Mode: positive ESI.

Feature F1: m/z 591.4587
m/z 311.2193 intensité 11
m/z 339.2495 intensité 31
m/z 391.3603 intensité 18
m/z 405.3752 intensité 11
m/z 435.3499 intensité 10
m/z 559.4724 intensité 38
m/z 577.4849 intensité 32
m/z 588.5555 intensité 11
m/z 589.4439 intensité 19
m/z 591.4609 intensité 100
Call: Ion formula probably C36H63O6+. A better scan would help confirm this. tR 346 s.

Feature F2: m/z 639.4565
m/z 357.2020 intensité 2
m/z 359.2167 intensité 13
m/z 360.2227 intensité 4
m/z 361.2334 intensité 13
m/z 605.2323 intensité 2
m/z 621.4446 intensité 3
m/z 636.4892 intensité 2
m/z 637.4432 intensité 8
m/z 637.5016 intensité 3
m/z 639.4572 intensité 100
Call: Mass differences fit H2O to 621.4446. Candidate ion formulas, none certain: C35H63N2O8+ 0.21. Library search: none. tR 346 s.

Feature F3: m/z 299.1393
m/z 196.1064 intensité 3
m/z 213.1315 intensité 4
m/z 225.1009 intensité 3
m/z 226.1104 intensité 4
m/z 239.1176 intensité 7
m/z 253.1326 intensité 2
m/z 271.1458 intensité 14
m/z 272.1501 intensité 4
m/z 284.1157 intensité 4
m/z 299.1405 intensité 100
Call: Ion formula probably C17H19N2O3+. Estimated probability 0.79. tR 347 s.
Annotated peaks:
  299.1405 = precursor
  271.1458 = C16H19N2O2+ (loss of CO)
  253.1326 = C16H17N2O+ (loss of CH2O2)
  239.1176 = C15H15N2O+ (loss of C2H4O2)
  225.1009 = C14H13N2O+ (loss of C3H6O2)

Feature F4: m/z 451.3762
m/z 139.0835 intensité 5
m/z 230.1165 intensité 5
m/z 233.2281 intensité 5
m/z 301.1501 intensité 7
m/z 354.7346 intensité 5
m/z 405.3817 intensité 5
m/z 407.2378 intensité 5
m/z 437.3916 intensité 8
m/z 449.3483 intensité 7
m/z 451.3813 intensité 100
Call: No confident formula. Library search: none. tR 350 s.

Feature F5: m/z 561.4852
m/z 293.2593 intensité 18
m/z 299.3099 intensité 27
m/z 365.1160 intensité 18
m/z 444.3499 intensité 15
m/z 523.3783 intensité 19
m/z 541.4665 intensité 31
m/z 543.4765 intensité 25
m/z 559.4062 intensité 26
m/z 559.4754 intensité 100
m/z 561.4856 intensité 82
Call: Ion formula probably C36H65O4+. A better scan would help confirm this. tR 353 s.

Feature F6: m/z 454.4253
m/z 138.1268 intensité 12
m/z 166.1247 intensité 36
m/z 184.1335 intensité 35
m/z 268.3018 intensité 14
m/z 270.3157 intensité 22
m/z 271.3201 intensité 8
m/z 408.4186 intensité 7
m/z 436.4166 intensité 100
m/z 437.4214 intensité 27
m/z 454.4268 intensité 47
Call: [M+H]+ of C28H55NO3; a weak lead is 10-(octadecylamino)-10-oxodecanoic acid, CCCCCCCCCCCCCCCCCCNC(=O)CCCCCCCCC(=O)O or something close to it. Class: Fatty Acyls. Estimated probability 0.64. tR 353 s.
Possible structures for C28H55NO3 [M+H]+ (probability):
  10-(octadecylamino)-10-oxodecanoic acid, CCCCCCCCCCCCCCCCCCNC(=O)CCCCCCCCC(=O)O: 64%
  other: 36%
Annotated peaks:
  454.4268 = precursor
  436.4166 = C28H54NO2+ (loss of H2O)
  408.4186 = C27H54NO+ (loss of CH2O2)
  270.3157 = C18H40N+ (loss of C10H16O3)
  268.3018 = C18H38N+ (loss of C10H18O3)
  184.1335 = C10H18NO2+
  166.1247 = C10H16NO+
  138.1268 = C9H16N+

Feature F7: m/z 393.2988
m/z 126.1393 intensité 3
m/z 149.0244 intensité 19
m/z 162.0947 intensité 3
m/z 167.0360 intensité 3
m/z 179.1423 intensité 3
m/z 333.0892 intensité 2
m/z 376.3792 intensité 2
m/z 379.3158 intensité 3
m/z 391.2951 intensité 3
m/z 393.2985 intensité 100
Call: Ion formula probably C22H42NaO4+. A better scan would help confirm this. tR 354 s.

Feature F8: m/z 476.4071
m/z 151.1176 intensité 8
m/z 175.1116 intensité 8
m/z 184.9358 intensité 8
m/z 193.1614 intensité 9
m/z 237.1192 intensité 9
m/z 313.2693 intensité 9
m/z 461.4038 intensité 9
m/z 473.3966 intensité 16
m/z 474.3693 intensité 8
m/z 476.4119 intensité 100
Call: Ion formula C28H55NNaO3+; adduct and structure open. This ion alone may not settle the call. tR 354 s.

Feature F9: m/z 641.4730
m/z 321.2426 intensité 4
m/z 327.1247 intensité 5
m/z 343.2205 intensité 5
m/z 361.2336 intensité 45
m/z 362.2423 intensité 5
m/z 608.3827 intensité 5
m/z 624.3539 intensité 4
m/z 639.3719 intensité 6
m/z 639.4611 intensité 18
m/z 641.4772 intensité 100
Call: Ion formula probably C40H65O6+. A better scan would help confirm this. tR 360 s.

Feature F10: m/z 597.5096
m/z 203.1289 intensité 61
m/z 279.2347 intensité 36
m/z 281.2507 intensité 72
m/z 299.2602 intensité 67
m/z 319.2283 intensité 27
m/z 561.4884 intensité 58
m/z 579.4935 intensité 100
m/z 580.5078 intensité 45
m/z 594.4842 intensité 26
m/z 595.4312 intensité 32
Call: Ion formula probably C36H69O6+. Estimated probability 0.79. tR 361 s.
Annotated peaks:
  579.4935 = C36H67O5+ (loss of H2O)
  561.4884 = C36H65O4+ (loss of 2 H2O)
  319.2283 = C20H31O3+
  299.2602 = C18H35O3+
  281.2507 = C18H33O2+
  279.2347 = C18H31O2+
  203.1289 = C10H19O4+

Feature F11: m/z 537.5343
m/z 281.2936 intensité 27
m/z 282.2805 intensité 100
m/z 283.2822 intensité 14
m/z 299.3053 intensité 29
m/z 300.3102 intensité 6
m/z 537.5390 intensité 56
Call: [M+H]+ of C34H68N2O2; a weak lead is N-[2-(hexadecanoylamino)ethyl]hexadecanamide, CCCCCCCCCCCCCCCC(=O)NCCNC(=O)CCCCCCCCCCCCCCC or something close to it. A better scan would help confirm this. Estimated probability 0.63. tR 363 s.
Possible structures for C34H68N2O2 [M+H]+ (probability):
  N-[2-(hexadecanoylamino)ethyl]hexadecanamide, CCCCCCCCCCCCCCCC(=O)NCCNC(=O)CCCCCCCCCCCCCCC: 63%
  other: 37%
Annotated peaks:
  537.5390 = precursor
  299.3053 = C18H39N2O+
  282.2805 = C18H36NO+
  281.2936 = C18H37N2+

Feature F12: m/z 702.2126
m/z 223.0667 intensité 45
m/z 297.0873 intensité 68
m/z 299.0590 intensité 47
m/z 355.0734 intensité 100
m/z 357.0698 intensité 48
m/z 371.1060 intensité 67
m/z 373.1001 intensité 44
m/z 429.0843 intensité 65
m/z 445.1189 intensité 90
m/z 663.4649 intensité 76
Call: Likely siloxane background ion. A better scan would help confirm this. Estimated probability 0.93. tR 363 s.

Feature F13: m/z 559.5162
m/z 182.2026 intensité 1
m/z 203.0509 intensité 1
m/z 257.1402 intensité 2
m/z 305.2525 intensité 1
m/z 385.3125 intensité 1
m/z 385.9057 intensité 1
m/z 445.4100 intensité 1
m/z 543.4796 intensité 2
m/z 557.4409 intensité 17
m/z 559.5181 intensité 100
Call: Ion formula probably C34H68N2NaO2+. This ion alone may not settle the call. tR 364 s.

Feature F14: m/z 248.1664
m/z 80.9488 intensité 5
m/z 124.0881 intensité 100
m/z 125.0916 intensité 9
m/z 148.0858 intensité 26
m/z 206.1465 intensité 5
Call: Candidate ion formulas, none certain: C15H22NO2+ 0.18. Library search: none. tR 368 s.

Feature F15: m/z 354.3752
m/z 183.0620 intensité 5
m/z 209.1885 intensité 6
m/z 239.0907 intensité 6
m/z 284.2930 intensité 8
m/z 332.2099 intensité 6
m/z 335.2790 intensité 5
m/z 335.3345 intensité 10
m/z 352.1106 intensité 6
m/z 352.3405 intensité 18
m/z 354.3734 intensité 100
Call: Ion formula probably C23H48NO+. A better scan would help confirm this. tR 370 s.

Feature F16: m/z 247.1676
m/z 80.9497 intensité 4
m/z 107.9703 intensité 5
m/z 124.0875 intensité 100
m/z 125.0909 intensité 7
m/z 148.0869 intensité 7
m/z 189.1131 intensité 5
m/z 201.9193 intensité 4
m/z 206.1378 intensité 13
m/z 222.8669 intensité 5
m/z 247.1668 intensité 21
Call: Ion formula probably C12H19N6+. A better scan would help confirm this. Estimated probability 0.90. tR 371 s.
Annotated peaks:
  247.1668 = precursor
  189.1131 = C10H13N4+ (loss of C2H6N2)
  148.0869 = C8H10N3+ (loss of C4H9N3)
  124.0875 = C6H10N3+ (loss of C6H9N3)

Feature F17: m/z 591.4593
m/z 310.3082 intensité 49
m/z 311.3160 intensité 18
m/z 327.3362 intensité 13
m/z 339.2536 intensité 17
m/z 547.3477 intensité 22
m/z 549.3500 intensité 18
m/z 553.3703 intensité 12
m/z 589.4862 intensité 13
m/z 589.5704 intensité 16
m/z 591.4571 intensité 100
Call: Ion formula probably C36H63O6+. A better scan would help confirm this. Much of the strong signal is not assigned to this ion. tR 372 s.

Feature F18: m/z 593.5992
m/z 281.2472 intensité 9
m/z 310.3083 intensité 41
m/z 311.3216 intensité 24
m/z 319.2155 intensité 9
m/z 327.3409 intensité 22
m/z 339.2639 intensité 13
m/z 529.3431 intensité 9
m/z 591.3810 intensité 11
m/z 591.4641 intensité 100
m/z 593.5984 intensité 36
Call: Ion formula probably C38H77N2O2+. tR 373 s.

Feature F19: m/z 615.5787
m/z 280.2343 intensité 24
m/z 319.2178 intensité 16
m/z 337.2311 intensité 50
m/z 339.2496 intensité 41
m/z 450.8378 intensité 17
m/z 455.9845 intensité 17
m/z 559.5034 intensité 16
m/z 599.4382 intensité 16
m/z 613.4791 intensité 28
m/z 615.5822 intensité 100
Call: Ion formula probably C38H76N2NaO2+. This ion alone may not settle the call. Much of the strong signal is not assigned to this ion. tR 375 s.

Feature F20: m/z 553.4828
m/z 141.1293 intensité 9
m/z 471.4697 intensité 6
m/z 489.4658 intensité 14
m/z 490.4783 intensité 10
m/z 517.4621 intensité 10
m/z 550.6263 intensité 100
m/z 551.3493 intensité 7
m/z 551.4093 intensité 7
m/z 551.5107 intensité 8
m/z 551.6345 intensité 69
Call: Mass differences fit 2 H2O to 517.4621, CH2O2 + H2O to 489.4658. Fragments with one fitting formula: 141.1293 C9H17O+. No confident formula. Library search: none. tR 377 s.

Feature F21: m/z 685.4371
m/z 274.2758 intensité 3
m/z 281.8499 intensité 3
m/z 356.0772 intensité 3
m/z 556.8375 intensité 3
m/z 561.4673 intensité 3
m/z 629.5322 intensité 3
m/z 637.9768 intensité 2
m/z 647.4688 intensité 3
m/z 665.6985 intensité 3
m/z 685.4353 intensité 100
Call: Ion formula C42H63NaO4P+; adduct and structure open. This ion alone may not settle the call. tR 379 s.

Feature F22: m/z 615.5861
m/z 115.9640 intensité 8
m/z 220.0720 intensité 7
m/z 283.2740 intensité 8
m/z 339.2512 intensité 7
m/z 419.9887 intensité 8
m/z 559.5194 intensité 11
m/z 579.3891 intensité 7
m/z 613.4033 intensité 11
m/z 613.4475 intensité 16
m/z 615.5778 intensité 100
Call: Ion formula probably C38H76N2NaO2+. This ion alone may not settle the call. tR 379 s.

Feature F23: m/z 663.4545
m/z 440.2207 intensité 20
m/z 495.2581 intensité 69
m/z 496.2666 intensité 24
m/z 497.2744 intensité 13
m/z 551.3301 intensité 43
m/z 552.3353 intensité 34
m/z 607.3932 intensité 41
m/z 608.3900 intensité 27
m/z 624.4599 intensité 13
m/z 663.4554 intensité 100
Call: Ion formula C42H64O4P+; adduct and structure open. tR 380 s.

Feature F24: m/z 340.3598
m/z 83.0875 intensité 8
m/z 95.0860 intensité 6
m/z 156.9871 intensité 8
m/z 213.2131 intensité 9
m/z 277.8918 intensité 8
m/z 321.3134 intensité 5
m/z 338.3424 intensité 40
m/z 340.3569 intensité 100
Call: Ion formula probably C22H46NO+. A better scan would help confirm this. tR 380 s.

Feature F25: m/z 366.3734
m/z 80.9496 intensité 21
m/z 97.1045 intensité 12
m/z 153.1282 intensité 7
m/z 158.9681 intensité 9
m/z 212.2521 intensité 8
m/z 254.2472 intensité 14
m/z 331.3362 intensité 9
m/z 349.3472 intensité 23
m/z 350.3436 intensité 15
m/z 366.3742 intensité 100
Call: Tentatively the lipid FA 24:1 amide (C24H47NO, [M+H]+). tR 383 s.

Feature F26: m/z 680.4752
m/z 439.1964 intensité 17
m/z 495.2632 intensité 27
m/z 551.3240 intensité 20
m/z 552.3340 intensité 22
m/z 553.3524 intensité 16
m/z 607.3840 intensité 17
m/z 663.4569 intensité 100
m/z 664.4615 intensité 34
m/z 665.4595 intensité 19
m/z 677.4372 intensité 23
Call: Ion formula probably C42H67NO4P+. A better scan would help confirm this. tR 387 s.

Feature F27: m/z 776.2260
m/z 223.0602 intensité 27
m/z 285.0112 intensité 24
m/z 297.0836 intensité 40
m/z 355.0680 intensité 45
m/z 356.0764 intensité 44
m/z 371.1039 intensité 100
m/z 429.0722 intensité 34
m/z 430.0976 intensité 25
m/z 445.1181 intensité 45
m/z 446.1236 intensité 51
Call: Likely siloxane background ion. A better scan would help confirm this. Estimated probability 0.90. tR 387 s.

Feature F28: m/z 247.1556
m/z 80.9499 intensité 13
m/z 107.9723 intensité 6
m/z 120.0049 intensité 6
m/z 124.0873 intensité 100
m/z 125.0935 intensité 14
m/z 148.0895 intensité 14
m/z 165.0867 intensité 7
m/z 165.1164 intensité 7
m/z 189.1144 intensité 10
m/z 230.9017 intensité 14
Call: Candidate ion formulas, none certain: C12H23O5+ 0.12; C13H19N4O+ 0.08. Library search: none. tR 388 s.

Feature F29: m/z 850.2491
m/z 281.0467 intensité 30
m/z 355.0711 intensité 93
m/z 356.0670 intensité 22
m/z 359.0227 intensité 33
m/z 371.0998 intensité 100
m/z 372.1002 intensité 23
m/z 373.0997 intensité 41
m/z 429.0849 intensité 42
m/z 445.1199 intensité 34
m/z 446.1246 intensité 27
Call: Likely siloxane background ion. A better scan would help confirm this. Estimated probability 0.93. tR 410 s.

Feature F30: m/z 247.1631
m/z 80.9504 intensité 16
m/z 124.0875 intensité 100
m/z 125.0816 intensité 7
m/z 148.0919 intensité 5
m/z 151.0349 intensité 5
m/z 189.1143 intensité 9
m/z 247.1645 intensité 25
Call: Ion formula probably C12H19N6+. Estimated probability 0.85. tR 412 s.
Annotated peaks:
  247.1645 = precursor
  189.1143 = C10H13N4+ (loss of C2H6N2)
  125.0816 = C5H9N4+ (loss of C7H10N2)
  124.0875 = C6H10N3+ (loss of C6H9N3)

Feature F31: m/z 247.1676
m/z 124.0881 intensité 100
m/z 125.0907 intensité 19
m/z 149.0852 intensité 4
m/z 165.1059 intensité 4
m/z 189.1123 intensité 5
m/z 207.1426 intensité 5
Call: Ion formula probably C12H19N6+. A better scan would help confirm this. Estimated probability 0.90. tR 414 s.
Annotated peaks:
  189.1123 = C10H13N4+ (loss of C2H6N2)
  124.0881 = C6H10N3+ (loss of C6H9N3)

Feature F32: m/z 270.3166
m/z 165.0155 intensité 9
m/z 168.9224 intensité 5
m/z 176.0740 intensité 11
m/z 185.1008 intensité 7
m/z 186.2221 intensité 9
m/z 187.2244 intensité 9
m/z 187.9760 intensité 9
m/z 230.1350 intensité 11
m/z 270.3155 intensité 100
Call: Ion formula probably C18H40N+. tR 414 s.

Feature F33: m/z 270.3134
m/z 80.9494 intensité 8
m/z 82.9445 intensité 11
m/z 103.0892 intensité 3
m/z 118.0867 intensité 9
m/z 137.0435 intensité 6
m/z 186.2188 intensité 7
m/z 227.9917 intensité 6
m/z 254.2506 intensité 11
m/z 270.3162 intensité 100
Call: Ion formula probably C18H40N+. A better scan would help confirm this. tR 421 s.

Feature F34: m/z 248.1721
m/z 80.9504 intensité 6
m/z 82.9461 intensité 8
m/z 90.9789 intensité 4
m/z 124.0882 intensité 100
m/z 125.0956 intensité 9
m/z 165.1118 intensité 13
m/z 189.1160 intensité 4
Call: Ion formula probably C12H19N6+. The selected precursor is its M+1 isotope peak. Estimated probability 0.78. tR 424 s.

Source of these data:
Species: Homo sapiens
Mass spectrometer: maXis
Preparation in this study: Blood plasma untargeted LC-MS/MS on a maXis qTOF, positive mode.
Sample: material: blood plasma; treatment: probe drugs (omeprazole, dextromethorphan, caffeine, midazolam); clinical group: after antibiotics; time: 480 min after dosing; method: LC-MS/MS positive mode maXis
Title: INN - Drug Metabolism Blood
MassIVE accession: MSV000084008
